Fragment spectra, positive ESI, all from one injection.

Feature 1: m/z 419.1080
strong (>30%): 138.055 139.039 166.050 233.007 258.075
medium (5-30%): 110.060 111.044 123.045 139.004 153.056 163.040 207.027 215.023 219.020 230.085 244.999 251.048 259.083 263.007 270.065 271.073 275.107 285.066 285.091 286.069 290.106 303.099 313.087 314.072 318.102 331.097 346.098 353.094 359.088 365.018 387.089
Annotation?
Neutral losses: C2H4O2 to 359.088. Fragments with one fitting formula: 139.039 C7H7O3+, 138.055 C7H8NO2+, 111.044 C6H7O2+, 110.060 C6H8NO+. Retention time: 38 s.

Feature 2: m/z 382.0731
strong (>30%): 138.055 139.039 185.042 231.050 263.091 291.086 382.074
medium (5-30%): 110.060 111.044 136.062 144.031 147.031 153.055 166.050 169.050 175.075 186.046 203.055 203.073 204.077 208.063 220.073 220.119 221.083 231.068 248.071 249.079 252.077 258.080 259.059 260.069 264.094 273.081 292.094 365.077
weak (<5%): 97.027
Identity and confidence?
Tentative composition C14H17NNaO10+. This ion alone may not settle the call. Retention time: 43 s.
Annotated peaks: 97.027 C5H5O2+; 110.060 C6H8NO+; 111.044 C6H7O2+; 138.055 C7H8NO2+; 139.039 C7H7O3+; 153.055 C8H9O3+; 166.050 C8H8NO3+; 169.050 C8H9O4+; 175.075 C11H11O2+; 185.042 C6H10NaO5+; 203.055 C8H11O6+; 231.050 C9H11O7+; 382.074 precursor

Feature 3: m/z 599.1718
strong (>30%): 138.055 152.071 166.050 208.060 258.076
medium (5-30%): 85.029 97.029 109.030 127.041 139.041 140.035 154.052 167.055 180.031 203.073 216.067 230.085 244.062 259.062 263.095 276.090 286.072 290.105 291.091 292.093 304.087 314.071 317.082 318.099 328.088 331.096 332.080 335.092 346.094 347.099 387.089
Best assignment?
Fragments with one fitting formula: 152.071 C8H10NO2+, 138.055 C7H8NO2+, 85.029 C4H5O2+. Retention time: 48 s.

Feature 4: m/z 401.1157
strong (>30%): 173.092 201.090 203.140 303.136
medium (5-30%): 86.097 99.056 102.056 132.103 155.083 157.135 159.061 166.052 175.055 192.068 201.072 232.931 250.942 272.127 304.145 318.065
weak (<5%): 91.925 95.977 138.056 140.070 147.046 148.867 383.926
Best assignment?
Ion C13H26N2O8PS+, likely [M+H]+ of C13H25N2O8PS; structure open. This scan alone may not settle the call. Retention time: 84 s.
Possible structures for C13H25N2O8PS [M+H]+ (probability): S-acetylphosphopantotheine, CC(=O)SCCNC(=O)CCNC(=O)C(O)C(C)(C)COP(=O)(O)O, p=45%; not listed, p=55%
Annotated peaks: 86.097 C5H12N+; 99.056 C4H7N2O+; 102.056 C4H8NO2+; 140.070 C7H10NO2+; 155.083 C5H16O3P+; 173.092 C7H13N2O3+; 201.090 C6H18O5P+; 203.140 C9H19N2O3+; 303.136 C13H23N2O4S+ loss of H3PO4

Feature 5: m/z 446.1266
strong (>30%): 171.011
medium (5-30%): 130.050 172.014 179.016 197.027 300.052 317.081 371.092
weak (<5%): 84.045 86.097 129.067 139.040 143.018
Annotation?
Tentative composition C16H25NNaO12+. This ion alone may not settle the call. Retention time: 88 s.

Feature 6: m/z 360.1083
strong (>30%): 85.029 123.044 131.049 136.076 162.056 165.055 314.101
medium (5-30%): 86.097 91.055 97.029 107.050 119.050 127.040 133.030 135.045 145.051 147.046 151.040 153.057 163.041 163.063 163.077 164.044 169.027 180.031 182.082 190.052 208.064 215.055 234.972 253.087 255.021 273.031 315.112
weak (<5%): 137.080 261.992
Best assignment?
Fragments with one fitting formula: 136.076 C8H10NO+, 97.029 C5H5O2+, 85.029 C4H5O2+. Commonly read as 136.076 (tyrosine immonium), though other structures fit. Retention time: 92 s.

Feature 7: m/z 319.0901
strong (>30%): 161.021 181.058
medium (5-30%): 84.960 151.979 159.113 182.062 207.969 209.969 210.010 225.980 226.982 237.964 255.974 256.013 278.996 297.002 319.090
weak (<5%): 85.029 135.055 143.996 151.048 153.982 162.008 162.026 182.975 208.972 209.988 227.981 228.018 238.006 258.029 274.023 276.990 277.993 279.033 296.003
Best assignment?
Ion C13H16N2NaO6+, likely [M+Na]+ of C13H16N2O6; structure open. Retention time: 107 s.
Annotated peaks: 151.048 C5H8N2NaO2+; 161.021 C7H6NaO3+; 181.058 C6H10N2NaO3+; 319.090 precursor

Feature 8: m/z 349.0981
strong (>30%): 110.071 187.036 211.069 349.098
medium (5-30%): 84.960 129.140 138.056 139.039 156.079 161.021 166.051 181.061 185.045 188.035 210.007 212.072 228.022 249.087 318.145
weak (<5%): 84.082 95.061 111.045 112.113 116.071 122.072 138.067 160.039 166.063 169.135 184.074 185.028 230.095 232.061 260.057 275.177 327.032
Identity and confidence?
Fragments with one fitting formula: 139.039 C7H7O3+, 110.071 C5H8N3+. Commonly read as 110.071 (histidine immonium), though other structures fit. Retention time: 108 s.

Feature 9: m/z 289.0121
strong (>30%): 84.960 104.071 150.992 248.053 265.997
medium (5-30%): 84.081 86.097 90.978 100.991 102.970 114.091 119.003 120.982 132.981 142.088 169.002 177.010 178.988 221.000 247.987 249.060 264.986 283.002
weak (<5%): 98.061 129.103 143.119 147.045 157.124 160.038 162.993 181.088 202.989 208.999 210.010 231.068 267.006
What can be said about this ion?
Fragments with one fitting formula: 84.081 C5H10N+. Retention time: 111 s.

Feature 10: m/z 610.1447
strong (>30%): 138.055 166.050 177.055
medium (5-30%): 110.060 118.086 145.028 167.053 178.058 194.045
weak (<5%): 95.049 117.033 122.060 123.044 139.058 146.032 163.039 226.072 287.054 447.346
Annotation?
Fragments with one fitting formula: 138.055 C7H8NO2+, 118.086 C5H12NO2+, 110.060 C6H8NO+. Retention time: 123 s.

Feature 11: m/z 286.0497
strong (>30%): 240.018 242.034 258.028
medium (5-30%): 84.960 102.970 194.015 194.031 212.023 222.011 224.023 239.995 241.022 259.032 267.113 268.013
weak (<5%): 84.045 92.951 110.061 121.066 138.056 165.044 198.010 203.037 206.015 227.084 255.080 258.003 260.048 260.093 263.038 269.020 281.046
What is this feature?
Likely metal adduct ion. Retention time: 127 s.

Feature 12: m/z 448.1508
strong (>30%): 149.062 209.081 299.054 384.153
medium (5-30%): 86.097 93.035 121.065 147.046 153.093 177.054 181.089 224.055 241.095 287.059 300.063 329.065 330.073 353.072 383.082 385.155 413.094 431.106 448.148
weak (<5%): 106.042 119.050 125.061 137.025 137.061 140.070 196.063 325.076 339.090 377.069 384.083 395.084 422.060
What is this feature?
Fragments with one fitting formula: 121.065 C8H9O+, 86.097 C5H12N+. Retention time: 139 s.

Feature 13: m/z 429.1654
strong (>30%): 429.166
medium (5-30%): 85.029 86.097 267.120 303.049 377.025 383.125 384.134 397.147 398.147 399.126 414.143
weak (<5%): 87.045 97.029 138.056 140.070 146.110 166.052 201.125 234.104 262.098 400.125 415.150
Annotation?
Fragments with one fitting formula: 97.029 C5H5O2+, 87.045 C4H7O2+, 86.097 C5H12N+. Commonly read as 86.097 (leucine or isoleucine immonium), though other structures fit. Retention time: 147 s.

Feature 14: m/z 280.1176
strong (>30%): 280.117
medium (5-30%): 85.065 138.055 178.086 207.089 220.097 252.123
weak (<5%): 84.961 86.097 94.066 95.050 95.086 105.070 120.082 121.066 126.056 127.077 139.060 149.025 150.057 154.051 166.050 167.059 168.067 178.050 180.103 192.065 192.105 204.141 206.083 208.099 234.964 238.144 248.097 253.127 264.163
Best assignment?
Tentative composition C14H18NO5+. The call may need more than this one scan. Retention time: 149 s.
Possible structures for C14H17NO5 [M+H]+ (probability): CC(C)CC(C(=O)O)N1Cc2c(O)cc(O)cc2C1=O (in silico), p=10%; not listed, p=90%
Annotated peaks: 85.065 C5H9O+; 94.066 C6H8N+; 95.050 C6H7O+; 121.066 C8H9O+; 138.055 C7H8NO2+; 166.050 C8H8NO3+; 178.050 C9H8NO3+; 178.086 C10H12NO2+; 192.065 C10H10NO3+ loss of C4H8O2; 207.089 C11H13NO3+•; 220.097 C12H14NO3+ loss of C2H4O2; 252.123 C13H18NO4+ loss of CO; 280.117 precursor

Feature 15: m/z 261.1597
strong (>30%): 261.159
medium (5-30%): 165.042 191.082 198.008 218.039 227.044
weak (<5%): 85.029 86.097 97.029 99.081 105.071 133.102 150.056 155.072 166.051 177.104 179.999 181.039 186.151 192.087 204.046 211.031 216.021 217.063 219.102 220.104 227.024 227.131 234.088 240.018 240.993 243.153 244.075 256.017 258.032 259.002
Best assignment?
Fragments with one fitting formula: 105.071 C8H9+, 86.097 C5H12N+. Retention time: 152 s.

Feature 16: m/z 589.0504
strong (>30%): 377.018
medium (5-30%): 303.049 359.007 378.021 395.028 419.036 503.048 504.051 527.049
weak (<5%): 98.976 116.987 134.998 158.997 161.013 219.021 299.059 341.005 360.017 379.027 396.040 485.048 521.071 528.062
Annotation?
Formula candidates: C22H23O15P2+ (94% of fragment height). Retention time: 160 s.

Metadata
Organism: Zea mays with Bacillus subtilis
MS platform: Q-Exactive
Preparation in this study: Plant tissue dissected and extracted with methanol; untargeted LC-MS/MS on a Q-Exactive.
Extract: methanol
Treatment: Bacillus subtilis inoculation
Material: corn plant tissue
Data set: Corn-Bacillus Interaction V
